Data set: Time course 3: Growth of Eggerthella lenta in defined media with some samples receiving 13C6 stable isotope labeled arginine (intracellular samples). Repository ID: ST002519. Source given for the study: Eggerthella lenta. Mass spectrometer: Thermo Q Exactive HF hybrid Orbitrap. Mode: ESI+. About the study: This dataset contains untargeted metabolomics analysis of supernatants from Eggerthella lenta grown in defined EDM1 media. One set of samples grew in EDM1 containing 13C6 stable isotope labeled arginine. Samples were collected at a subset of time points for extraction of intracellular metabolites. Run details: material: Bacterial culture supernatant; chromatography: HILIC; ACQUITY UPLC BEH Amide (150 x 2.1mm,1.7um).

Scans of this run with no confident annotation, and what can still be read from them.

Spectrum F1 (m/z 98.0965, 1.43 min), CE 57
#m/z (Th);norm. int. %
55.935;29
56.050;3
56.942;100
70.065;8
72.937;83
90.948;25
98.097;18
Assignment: Ion formula C6H12N+; adduct and structure open. Much of the strong signal is not assigned to this ion. The spectrum may be mixed.

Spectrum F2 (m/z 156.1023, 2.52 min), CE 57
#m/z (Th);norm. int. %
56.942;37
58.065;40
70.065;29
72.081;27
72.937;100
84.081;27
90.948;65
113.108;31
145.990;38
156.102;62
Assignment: Fragments with one fitting formula: 84.081 C5H10N+, 72.081 C4H10N+, 70.065 C4H8N+, 58.065 C3H8N+. Commonly read as 84.081 (lysine or pipecolate immonium), 70.065 (proline immonium), though other structures fit. The spectrum may be mixed.

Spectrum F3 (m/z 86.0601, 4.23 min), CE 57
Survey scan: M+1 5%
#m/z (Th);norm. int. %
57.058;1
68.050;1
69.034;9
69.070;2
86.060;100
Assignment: Tentatively 2-Pyrrolidinone, OC1=NCCC1 or a related isomer (C4H7NO, [M+H]+).
Possible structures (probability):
2-Pyrrolidinone, OC1=NCCC1 as [M+H]+ 39%
gamma-Aminobutyric acid, NCCCC(=O)O as [M+H-H2O]+ 5%
other 56%
Annotated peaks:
68.050: C4H6N+ loss of H2O
69.034: C4H5O+ loss of NH3
86.060: C4H8NO+ (precursor)

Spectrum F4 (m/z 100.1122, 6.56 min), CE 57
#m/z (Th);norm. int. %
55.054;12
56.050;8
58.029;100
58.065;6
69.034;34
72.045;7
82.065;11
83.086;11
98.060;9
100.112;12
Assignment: Ion formula C6H14N+; adduct and structure open. The spectrum may be mixed.

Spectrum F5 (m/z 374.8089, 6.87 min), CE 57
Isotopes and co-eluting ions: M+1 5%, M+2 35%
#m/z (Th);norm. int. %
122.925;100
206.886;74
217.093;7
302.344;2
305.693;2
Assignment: Likely inorganic or metal-containing ion.

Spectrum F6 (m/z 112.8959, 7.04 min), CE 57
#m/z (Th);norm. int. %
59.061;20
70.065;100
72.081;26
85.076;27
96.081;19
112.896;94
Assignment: Not annotated.

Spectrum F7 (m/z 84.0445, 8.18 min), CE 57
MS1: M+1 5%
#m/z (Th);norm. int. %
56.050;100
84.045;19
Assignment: Likely formula C4H5NO ([M+H]+, ion C4H6NO+).
Annotated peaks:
56.050: C3H6N+ loss of CO
84.045: C4H6NO+ (precursor)

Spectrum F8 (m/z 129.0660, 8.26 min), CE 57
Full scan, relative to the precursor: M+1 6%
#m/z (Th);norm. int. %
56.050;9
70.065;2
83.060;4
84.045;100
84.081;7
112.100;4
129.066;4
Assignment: Likely Glutamine, NC(=O)CCC(N)C(=O)O (C5H10N2O3, [M+H-H2O]+). Class: Carboxylic acids and derivatives.
Possible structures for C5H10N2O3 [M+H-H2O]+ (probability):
Glutamine, NC(=O)CCC(N)C(=O)O 87%
other 13%
Annotated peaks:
56.050: C3H6N+ loss of C2H3NO2
84.045: C4H6NO+ loss of CH3NO
129.066: C5H9N2O2+ (precursor)

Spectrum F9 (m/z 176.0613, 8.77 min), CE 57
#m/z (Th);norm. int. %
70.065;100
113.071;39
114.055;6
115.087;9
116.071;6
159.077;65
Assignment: Fragments with one fitting formula: 116.071 C5H10NO2+, 115.087 C5H11N2O+, 114.055 C5H8NO2+, 113.071 C5H9N2O+. The spectrum may be mixed.

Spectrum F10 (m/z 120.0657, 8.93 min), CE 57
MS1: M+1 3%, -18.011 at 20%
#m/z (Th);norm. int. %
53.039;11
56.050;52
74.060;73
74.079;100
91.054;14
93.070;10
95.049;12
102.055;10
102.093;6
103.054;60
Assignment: Ion formula C4H10NO3+; adduct and structure open.

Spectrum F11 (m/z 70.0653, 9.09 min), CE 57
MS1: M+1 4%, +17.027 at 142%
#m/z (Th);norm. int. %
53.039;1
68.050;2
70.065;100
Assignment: Ion formula C4H8N+; adduct and structure open. May be an in-source fragment.

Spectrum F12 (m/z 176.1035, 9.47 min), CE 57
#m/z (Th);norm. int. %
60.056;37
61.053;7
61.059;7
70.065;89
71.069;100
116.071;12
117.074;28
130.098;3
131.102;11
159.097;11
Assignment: Likely formula C6H13N3O3 ([M+H]+, ion C6H14N3O3+). The spectrum may be mixed.

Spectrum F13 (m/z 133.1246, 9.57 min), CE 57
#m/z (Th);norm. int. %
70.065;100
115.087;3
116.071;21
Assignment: Unassigned. The spectrum may be mixed.
